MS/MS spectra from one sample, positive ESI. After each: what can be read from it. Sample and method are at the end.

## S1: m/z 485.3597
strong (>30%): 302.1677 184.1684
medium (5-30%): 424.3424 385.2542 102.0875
Composition C26H49N2O6+; not identified further. This scan alone may not settle the call. Retention time: 3.2 min.

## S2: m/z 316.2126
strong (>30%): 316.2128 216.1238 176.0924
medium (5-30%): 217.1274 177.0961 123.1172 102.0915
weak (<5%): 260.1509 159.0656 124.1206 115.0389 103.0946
Fragment formulas: 216.1238 C10H18NO4+, 176.0924 C7H14NO4+, 102.0915 C5H12NO+. [M+H]+ of C16H29NO5; a weak lead is COC(=O)CCC(=O)OCCN1C(C)(C)CC(O)CC1(C)C or something close to it. (p = 0.51). Retention time: 3.1 min.
Ranked candidates for C16H29NO5 [M+H]+: COC(=O)CCC(=O)OCCN1C(C)(C)CC(O)CC1(C)C, p=34%; C=C(CC(=O)OC)OOCCN1C(C)(C)CC(O)CC1(C)C, p=12%; COC(=O)CCC(=O)OCCN1C(C)(C)CCC(O)C1(C)C, p=5%; not listed, p=49%

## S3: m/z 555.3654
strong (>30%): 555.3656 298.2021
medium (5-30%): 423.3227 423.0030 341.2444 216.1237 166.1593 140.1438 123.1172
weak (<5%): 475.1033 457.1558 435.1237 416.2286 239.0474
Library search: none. Candidate ion formulas, none certain: C29H51N2O8+ 0.60. Precursor loses C5H8O4 to 423.3227. Fragments with one fitting formula: 166.1593 C11H20N+, 140.1438 C9H18N+, 123.1172 C9H15+. Retention time: 3.5 min.

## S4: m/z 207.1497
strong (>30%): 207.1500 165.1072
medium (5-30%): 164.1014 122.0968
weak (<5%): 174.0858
Tentative composition C12H19N2O+. Retention time: 2.9 min.

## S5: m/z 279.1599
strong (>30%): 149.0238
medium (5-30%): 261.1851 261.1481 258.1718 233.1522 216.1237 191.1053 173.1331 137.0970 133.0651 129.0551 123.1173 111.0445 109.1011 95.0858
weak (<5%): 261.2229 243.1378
C16H23O4+; most likely C16H22O4 as [M+H]+. No structure assigned. Likely class: Benzene and substituted derivatives. (p = 0.87). Retention time: 3.4 min.
Ranked candidates for C16H22O4 [M+H]+: Dibutyl phthalate, CCCCOC(=O)c1ccccc1C(=O)OCCCC, p=11%; Diisobutyl phthalate, CC(C)COC(=O)c1ccccc1C(=O)OCC(C)C, p=3%; not listed, p=86%

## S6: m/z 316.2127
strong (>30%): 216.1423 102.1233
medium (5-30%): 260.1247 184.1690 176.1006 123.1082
Composition C16H30NO5+; not identified further. This scan alone may not settle the call. Some main peaks are unassigned, so the spectrum may be mixed. Retention time: 2.9 min.

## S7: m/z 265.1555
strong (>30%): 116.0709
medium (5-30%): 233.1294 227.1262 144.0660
C14H21N2O3+; most likely C14H20N2O3 as [M+H]+. No structure assigned. (p = 0.78). Retention time: 2.9 min.

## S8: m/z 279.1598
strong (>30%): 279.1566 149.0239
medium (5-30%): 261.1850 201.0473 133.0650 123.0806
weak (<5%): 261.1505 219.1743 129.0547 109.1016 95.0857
C16H23O4+; most likely C16H22O4 as [M+H]+. No structure assigned. Likely class: Benzene and substituted derivatives. (p = 1.00). Retention time: 3.6 min.
Ranked candidates for C16H22O4 [M+H]+: Dibutyl phthalate, CCCCOC(=O)c1ccccc1C(=O)OCCCC, p=30%; Diisobutyl phthalate, CC(C)COC(=O)c1ccccc1C(=O)OCC(C)C, p=8%; Di-tert-butyl phthalate, CC(C)(C)OC(=O)c1ccccc1C(=O)OC(C)(C)C, p=4%; bis(2-methylpropyl) benzene-1,4-dicarboxylate, CC(C)COC(=O)c1ccc(C(=O)OCC(C)C)cc1, p=4%; di-sec-butyl phthalate, CCC(C)OC(=O)c1ccccc1C(=O)OC(C)CC, p=3%; not listed, p=51%

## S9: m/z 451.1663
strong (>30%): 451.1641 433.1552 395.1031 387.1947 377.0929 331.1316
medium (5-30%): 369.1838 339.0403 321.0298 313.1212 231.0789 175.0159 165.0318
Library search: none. Candidate ion formulas, none certain: C19H33O8P2+ 0.41. Precursor loses H2O to 433.1552, C4H8 to 395.1031. Retention time: 3.3 min.

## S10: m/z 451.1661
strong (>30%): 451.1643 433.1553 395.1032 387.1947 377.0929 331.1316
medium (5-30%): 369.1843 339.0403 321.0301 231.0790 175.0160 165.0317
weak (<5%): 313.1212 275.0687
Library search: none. Candidate ion formulas, none certain: C19H33O8P2+ 0.54. Top candidate: [M+H]+ of C19H32O8P2. Precursor loses H2O to 433.1553, C4H8 to 395.1032. Retention time: 3.4 min.

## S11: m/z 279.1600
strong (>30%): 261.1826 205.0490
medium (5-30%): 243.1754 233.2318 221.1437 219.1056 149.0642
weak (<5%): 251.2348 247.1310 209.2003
Composition C16H23O4+; not identified further. This scan alone may not settle the call. Some main peaks are unassigned, so the spectrum may be mixed. Retention time: 3.0 min.

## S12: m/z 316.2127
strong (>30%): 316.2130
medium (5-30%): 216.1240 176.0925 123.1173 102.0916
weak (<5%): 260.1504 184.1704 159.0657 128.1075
Peaks explained: 216.1240 C10H18NO4+, 102.0916 C5H12NO+. [M+H]+ of C16H29NO5; best candidate, uncertain: COC(=O)CCC(=O)OCCN1C(C)(C)CC(O)CC1(C)C. (p = 0.63). Retention time: 2.9 min.
Ranked candidates for C16H29NO5 [M+H]+: COC(=O)CCC(=O)OCCN1C(C)(C)CC(O)CC1(C)C, p=63%; C=C(CC(=O)OC)OOCCN1C(C)(C)CC(O)CC1(C)C, p=6%; COC(=O)CCC(=O)OCCN1C(C)(C)CCC(O)C1(C)C, p=3%; not listed, p=28%

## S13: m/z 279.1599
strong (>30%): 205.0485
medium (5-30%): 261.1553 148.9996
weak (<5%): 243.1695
Composition C16H23O4+; not identified further. This scan alone may not settle the call. Some main peaks are unassigned, so the spectrum may be mixed. Retention time: 3.4 min.

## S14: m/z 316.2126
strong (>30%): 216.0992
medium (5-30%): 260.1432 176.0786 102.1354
Composition C16H30NO5+; not identified further. This scan alone may not settle the call. (p = 0.98). Retention time: 3.2 min.

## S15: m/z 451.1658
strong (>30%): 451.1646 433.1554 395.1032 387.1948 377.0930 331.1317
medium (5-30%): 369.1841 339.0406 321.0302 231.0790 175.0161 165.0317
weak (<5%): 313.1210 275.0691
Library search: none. Candidate ion formulas, none certain: C19H33O8P2+ 0.70; C24H29NaO5P+ 0.08. Top candidate: [M+H]+ of C19H32O8P2. Precursor loses H2O to 433.1554, C4H8 to 395.1032. Retention time: 3.6 min.

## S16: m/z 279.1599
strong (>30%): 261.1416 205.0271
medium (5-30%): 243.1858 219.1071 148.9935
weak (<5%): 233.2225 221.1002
Composition C16H23O4+; not identified further. This scan alone may not settle the call. Some main peaks are unassigned, so the spectrum may be mixed. Retention time: 3.2 min.

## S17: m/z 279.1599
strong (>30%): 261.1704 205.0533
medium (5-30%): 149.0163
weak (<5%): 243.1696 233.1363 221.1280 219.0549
Composition C16H23O4+; not identified further. This scan alone may not settle the call. Some main peaks are unassigned, so the spectrum may be mixed. Retention time: 3.3 min.

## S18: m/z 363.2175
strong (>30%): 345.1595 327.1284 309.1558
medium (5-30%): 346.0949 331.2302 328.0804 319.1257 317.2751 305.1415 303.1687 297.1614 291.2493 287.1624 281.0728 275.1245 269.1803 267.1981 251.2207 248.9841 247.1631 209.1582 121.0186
Composition C21H31O5+; not identified further. This scan alone may not settle the call. Some main peaks are unassigned, so the spectrum may be mixed. Retention time: 3.1 min.

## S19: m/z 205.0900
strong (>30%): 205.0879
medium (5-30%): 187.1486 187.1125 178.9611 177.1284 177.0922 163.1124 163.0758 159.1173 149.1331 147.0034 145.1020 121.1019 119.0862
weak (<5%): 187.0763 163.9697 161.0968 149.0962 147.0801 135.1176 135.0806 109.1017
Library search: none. No confident formula. Fragments with one fitting formula: 109.1017 C8H13+. Retention time: 3.5 min.

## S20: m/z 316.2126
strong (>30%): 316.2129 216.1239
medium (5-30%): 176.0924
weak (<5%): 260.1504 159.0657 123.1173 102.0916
[M+H]+ of C16H29NO5; best candidate, uncertain: COC(=O)CCC(=O)OCCN1C(C)(C)CC(O)CC1(C)C. (p = 0.65). Retention time: 3.2 min.
Ranked candidates for C16H29NO5 [M+H]+: COC(=O)CCC(=O)OCCN1C(C)(C)CC(O)CC1(C)C, p=65%; C=C(CC(=O)OC)OOCCN1C(C)(C)CC(O)CC1(C)C, p=6%; COC(=O)CCC(=O)OCCN1C(C)(C)CCC(O)C1(C)C, p=3%; not listed, p=26%

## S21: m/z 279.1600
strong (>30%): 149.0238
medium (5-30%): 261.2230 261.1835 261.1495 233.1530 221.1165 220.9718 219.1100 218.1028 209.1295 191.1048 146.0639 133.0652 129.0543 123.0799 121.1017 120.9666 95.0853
Fragments: 261.1495 C16H21O3+, 149.0238 C8H5O3+, 133.0652 C9H9O+, 129.0543 C6H9O3+, 123.0799 C8H11O+, 121.1017 C9H13+. C16H23O4+; most likely C16H22O4 as [M+H]+. No structure assigned. Likely class: Benzene and substituted derivatives. (p = 0.90). Retention time: 3.0 min.
Ranked candidates for C16H22O4 [M+H]+: Dibutyl phthalate, CCCCOC(=O)c1ccccc1C(=O)OCCCC, p=22%; Octyl hydrogen phthalate, CCCCCCCCOC(=O)c1ccccc1C(=O)O, p=3%; Diisobutyl phthalate, CC(C)COC(=O)c1ccccc1C(=O)OCC(C)C, p=3%; not listed, p=72%

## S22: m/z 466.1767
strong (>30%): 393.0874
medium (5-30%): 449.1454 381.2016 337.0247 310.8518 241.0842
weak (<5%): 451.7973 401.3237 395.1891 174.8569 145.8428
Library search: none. No confident formula. Retention time: 3.1 min.

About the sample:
MS platform: LTQ Velos ETD
Run type: pooled QC
Method: LC-MS/MS lipidomics, positive mode
Dataset: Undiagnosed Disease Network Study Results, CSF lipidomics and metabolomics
